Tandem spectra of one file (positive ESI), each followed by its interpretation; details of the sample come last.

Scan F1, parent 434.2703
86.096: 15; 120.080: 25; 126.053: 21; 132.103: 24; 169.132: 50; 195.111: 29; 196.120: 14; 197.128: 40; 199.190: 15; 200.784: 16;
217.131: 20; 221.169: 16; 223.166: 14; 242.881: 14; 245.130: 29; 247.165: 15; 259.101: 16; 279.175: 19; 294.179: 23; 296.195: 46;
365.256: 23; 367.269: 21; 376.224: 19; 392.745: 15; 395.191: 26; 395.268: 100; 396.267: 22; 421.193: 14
Low-mass fragments fit 132.103 C6H14NO2+, 120.080 C8H10N+, 86.096 C5H12N+. Possible markers: 120.080 (phenylalanine immonium), 86.096 (leucine or isoleucine immonium). Formula: undetermined. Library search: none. It comes off at 277 s.

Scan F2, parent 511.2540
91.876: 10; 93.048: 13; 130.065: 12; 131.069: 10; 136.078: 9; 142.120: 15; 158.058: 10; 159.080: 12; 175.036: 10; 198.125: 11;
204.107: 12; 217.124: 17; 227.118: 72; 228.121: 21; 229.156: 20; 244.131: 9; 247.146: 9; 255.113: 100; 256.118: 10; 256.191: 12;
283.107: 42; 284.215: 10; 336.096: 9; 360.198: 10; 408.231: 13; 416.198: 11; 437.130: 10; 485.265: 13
C27H35N4O6+; most likely C27H34N4O6 as [M+H]+. No structure assigned. This scan alone may not settle the call. Estimated probability 0.87. It comes off at 282 s.
Peaks: 130.065: C9H8N+; 131.069: C6H11O3+; 159.080: C11H11O+; 227.118: C14H15N2O+; 247.146: C19H19+; 255.113: C15H15N2O2+; 256.191: C14H26NO3+; 283.107: C16H15N2O3+; 336.096: C18H14N3O4+; 416.198: C25H26N3O3+

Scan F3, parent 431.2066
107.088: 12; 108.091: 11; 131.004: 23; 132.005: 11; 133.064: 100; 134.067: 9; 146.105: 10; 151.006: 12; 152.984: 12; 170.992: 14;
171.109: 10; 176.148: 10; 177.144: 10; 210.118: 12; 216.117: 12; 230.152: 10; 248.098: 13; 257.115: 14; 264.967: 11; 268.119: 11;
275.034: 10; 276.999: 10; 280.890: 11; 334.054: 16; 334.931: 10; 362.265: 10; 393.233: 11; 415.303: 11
Tentative composition C24H31O7+. This scan alone may not settle the call. Some main peaks are unassigned, so the spectrum may be mixed. It comes off at 353 s.

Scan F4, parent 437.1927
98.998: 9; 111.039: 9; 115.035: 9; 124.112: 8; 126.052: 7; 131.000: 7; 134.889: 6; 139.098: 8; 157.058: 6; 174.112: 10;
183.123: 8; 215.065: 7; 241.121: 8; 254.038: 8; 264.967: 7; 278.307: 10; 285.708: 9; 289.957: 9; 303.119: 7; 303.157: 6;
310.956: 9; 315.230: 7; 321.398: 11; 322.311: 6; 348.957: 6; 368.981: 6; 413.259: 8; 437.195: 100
Composition C24H30NaO6+; not identified further. Another ion of the same compound would help confirm this. It comes off at 367 s.

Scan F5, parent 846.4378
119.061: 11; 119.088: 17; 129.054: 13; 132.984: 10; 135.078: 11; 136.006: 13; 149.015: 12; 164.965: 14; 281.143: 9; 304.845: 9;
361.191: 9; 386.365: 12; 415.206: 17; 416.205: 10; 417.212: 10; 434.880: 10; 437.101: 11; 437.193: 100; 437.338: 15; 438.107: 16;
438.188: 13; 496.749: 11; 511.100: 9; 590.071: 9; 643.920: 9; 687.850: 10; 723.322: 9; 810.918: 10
Tentative composition C48H64NO12+. Another ion of the same compound would help confirm this. Estimated probability 0.65. It comes off at 370 s.
Peaks: 129.054: C6H9O3+; 164.965: C3HO8+; 361.191: C28H25+; 386.365: C23H48NO3+; 415.206: C31H27O+; 416.205: C23H30NO6+; 417.212: C20H33O9+; 437.101: C27H17O6+; 437.193: C26H29O6+; 437.338: C30H45O2+; 438.188: C25H28NO6+

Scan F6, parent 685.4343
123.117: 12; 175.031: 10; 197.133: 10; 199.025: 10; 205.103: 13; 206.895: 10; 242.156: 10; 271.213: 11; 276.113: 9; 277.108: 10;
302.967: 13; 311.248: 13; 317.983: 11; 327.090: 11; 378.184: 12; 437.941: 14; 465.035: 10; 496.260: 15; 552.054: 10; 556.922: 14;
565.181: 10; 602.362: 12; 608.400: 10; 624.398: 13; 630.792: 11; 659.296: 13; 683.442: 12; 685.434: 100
Composition C42H63NaO4P+; not identified further. Another ion of the same compound would help confirm this. It comes off at 485 s.

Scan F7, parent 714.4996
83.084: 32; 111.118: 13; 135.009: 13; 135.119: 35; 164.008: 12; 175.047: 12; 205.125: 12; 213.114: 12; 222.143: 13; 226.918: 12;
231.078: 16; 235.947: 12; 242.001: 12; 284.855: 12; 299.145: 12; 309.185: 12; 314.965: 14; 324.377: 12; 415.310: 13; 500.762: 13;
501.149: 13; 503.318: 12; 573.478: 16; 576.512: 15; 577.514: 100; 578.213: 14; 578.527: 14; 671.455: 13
A weak lead: PE 32:0, C37H74NO8P, [M+Na]+. Another ion of the same compound would help confirm this. Estimated probability 0.66. It comes off at 493 s.
Peaks: 83.084: C6H11+; 164.008: C2H8NNaO4P+; 309.185: C21H25O2+; 576.512: C33H71NO4P+; 577.514: C35H70NaO4+; 578.527: C33H73NO4P+; 671.455: C35H69NaO8P+

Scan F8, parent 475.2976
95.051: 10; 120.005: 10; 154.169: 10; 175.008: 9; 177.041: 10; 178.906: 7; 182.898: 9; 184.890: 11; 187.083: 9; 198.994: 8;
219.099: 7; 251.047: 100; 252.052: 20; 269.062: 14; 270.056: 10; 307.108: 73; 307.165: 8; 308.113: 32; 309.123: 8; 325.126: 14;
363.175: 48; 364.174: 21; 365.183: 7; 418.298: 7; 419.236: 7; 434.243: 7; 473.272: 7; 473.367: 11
C28H44O4P+; most likely C28H43O4P as [M+H]+. No structure assigned. It comes off at 505 s.

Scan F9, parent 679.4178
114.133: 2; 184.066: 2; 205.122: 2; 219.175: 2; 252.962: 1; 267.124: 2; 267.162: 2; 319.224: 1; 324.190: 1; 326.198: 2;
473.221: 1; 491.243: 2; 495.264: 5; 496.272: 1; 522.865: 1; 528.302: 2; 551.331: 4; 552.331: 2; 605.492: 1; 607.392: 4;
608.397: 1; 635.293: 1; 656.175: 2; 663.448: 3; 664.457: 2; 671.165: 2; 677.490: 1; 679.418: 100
Tentative composition C39H60NaO8+. Another ion of the same compound would help confirm this. It comes off at 513 s.

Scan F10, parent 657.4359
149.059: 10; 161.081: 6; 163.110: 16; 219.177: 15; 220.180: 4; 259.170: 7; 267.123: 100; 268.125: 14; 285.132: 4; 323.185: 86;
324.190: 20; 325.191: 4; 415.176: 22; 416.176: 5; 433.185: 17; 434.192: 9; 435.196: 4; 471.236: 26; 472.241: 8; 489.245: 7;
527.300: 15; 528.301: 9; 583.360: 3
[M+H]+ of C39H60O8; best candidate, uncertain: CC(C)(C)c1cc(CCC(=O)OCC(CO)(CO)COC(=O)CCc2cc(C(C)(C)C)c(O)c(C(C)(C)C)c2)cc(C(C)(C)C)c1O. Likely class: Benzene and substituted derivatives. Estimated probability 0.64. It comes off at 513 s.
Peaks: 149.059: C9H9O2+; 161.081: C7H13O4+; 163.110: C11H15O+; 259.170: C17H23O2+; 267.123: C14H19O5+; 323.185: C18H27O5+; 415.176: C23H27O7+; 433.185: C23H29O8+; 471.236: C27H35O7+; 489.245: C27H37O8+; 527.300: C31H43O7+
Candidates for C39H60O8 [M+H]+, with the chance of each: CC(C)(C)c1cc(CCC(=O)OCC(CO)(CO)COC(=O)CCc2cc(C(C)(C)C)c(O)c(C(C)(C)C)c2)cc(C(C)(C)C)c1O (0.64); CC(C)(C)c1cc(CCC(=O)OCC(C)(COC(=O)CCc2cc(C(C)(C)C)c(O)c(C(C)(C)C)c2)C(O)O)cc(C(C)(C)C)c1O (0.07); none of these (0.29)

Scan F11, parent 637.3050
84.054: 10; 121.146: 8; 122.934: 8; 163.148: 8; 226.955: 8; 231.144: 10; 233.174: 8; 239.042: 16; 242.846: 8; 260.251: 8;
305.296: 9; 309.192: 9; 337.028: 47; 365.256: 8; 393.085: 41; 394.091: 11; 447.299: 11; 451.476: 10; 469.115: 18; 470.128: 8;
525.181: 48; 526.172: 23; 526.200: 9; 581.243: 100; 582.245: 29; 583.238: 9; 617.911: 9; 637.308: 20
Tentative composition C23H46N6NaO13+. This scan alone may not settle the call. It comes off at 523 s.

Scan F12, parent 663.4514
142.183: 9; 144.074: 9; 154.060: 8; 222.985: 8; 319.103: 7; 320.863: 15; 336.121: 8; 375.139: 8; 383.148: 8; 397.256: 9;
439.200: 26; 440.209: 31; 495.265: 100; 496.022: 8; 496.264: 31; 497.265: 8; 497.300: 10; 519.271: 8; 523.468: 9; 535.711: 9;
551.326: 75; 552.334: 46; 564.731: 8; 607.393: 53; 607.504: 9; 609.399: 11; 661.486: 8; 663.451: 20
Tentatively Tris(2,4-di-tert-butylphenyl)phosphate, CC(C)(C)c1ccc(OP(=O)(Oc2ccc(C(C)(C)C)cc2C(C)(C)C)Oc2ccc(C(C)(C)C)cc2C(C)(C)C)c(C(C)(C)C)c1 or a related isomer (C42H63O4P, [M+H]+). Likely class: Organic phosphoric acids and derivatives. Estimated probability 0.58. It comes off at 528 s.
Peaks: 439.200: C26H32O4P+; 495.265: C30H40O4P+; 551.326: C34H48O4P+; 607.393: C38H56O4P+; 663.451: C42H64O4P+ (precursor)
Candidates for C42H63O4P [M+H]+, with the chance of each: Tris(2,4-di-tert-butylphenyl)phosphate, CC(C)(C)c1ccc(OP(=O)(Oc2ccc(C(C)(C)C)cc2C(C)(C)C)Oc2ccc(C(C)(C)C)cc2C(C)(C)C)c(C(C)(C)C)c1 (0.43); tris(2,6-ditert-butylphenyl) phosphate, CC(C)(C)c1cccc(C(C)(C)C)c1OP(=O)(Oc1c(C(C)(C)C)cccc1C(C)(C)C)Oc1c(C(C)(C)C)cccc1C(C)(C)C (0.06); none of these (0.51)

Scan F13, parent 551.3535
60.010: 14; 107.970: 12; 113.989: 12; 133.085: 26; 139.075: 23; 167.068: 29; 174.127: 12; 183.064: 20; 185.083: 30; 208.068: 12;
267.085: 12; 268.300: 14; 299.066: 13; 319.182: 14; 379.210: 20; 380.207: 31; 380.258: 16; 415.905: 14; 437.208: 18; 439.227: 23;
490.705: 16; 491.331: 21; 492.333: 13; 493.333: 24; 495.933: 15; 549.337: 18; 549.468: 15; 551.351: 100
Tentative composition C29H52NaO8+. This scan alone may not settle the call. It comes off at 568 s.

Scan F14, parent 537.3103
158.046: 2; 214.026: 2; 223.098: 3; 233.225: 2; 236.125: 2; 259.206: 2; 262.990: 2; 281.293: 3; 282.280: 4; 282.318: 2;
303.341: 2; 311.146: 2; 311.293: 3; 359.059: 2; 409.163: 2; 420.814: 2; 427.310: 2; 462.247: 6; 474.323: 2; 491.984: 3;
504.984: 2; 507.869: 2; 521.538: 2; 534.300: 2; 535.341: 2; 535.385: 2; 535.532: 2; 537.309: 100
Tentative composition C31H47NaO4P+. Another ion of the same compound would help confirm this. It comes off at 575 s.

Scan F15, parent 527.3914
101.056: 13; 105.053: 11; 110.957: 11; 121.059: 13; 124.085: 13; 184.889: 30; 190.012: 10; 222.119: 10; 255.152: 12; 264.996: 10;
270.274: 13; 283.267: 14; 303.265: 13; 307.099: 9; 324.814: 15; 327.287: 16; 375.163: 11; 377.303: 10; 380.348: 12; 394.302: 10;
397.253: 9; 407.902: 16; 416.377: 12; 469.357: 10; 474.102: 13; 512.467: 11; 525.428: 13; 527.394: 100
Low-mass fragments fit 105.053 C4H9O3+. Formula: undetermined. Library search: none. It comes off at 580 s.

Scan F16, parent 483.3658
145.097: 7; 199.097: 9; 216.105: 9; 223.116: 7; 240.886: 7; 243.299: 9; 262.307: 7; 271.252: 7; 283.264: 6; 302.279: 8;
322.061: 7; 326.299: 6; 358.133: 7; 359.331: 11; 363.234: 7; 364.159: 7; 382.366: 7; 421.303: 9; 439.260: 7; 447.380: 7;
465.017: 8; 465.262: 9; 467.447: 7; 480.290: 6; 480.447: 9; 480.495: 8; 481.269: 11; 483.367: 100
Tentative composition C26H52NaO6+. Another ion of the same compound would help confirm this. It comes off at 581 s.

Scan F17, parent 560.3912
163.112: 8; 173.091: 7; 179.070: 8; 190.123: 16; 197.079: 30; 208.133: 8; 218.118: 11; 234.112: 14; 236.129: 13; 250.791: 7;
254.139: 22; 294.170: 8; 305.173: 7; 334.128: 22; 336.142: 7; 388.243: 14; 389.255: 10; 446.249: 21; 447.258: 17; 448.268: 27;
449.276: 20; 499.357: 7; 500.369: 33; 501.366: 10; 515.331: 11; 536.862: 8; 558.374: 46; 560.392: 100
C31H55NNaO6+; most likely C31H55NO6 as [M+Na]+. No structure assigned. This scan alone may not settle the call. Estimated probability 0.71. It comes off at 582 s.
Peaks: 163.112: C11H15O+; 179.070: C10H11O3+; 190.123: C12H16NO+; 208.133: C12H18NO2+; 218.118: C13H16NO2+; 234.112: C13H16NO3+; 236.129: C13H18NO3+; 254.139: C13H20NO4+; 294.170: C16H24NO4+; 334.128: C15H21NNaO6+; 336.142: C15H23NNaO6+; 388.243: C21H35NNaO4+; 446.249: C23H37NNaO6+; 448.268: C23H39NNaO6+; 500.369: C29H51NNaO4+; 515.331: C29H48NaO6+; 560.392: C31H55NNaO6+ (precursor)

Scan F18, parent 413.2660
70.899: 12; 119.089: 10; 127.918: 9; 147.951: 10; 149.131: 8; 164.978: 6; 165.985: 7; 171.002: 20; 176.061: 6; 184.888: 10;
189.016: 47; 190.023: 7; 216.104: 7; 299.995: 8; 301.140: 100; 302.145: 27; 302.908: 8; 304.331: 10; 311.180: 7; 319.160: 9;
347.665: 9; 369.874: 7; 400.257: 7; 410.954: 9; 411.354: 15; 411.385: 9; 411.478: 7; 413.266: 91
[M+Na]+ of C24H38O4; probably Diisooctyl phthalate, CC(C)CCCCCOC(=O)c1ccccc1C(=O)OCCCCCC(C)C or a near isomer. Likely class: Benzene and substituted derivatives. Estimated probability 0.72. It comes off at 587 s.
Peaks: 189.016: C8H6NaO4+; 301.140: C16H22NaO4+; 413.266: C24H38NaO4+ (precursor)
Candidates for C24H38O4 [M+Na]+, with the chance of each: Diisooctyl phthalate, CC(C)CCCCCOC(=O)c1ccccc1C(=O)OCCCCCC(C)C (0.35); Dioctyl Phthalate, CCCCCCCCOC(=O)c1ccccc1C(=O)OCCCCCCCC (0.14); CCCCCCC(C)OC(=O)c1ccccc1C(=O)OC(C)CCCCCC (0.06); 2-O-(2-ethylhexyl) 1-O-octyl benzene-1,2-dicarboxylate, CCCCCCCCOC(=O)c1ccccc1C(=O)OCC(CC)CCCC (0.05); none of these (0.40)

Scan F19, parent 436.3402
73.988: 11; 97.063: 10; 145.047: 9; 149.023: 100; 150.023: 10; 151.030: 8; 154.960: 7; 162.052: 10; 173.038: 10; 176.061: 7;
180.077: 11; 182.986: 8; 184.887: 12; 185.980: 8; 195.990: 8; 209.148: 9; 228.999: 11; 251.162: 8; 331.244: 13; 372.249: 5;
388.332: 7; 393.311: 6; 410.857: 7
Tentative composition C26H46NO4+. This scan alone may not settle the call. Estimated probability 0.85. It comes off at 588 s.
Peaks: 73.988: CNO3+; 149.023: C8H5O3+; 251.162: C15H23O3+

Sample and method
Source given for the study: Homo sapiens
MS platform: maXis
Preparation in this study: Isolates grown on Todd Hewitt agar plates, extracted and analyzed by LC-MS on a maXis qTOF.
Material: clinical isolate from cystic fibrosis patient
Medium: Todd Hewitt agar
Dataset: CF Strains Todd Hewitt Agar
